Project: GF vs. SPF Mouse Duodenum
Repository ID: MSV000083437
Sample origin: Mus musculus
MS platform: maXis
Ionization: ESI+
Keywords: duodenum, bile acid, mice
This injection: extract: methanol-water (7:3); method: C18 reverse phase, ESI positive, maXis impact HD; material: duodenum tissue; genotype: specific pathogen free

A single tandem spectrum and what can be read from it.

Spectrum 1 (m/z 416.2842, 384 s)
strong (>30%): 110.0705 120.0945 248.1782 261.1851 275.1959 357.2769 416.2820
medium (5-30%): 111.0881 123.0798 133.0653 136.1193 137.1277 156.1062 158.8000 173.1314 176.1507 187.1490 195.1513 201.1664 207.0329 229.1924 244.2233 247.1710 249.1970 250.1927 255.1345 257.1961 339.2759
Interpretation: By mass alone: 110.0705 C5H8N3+.
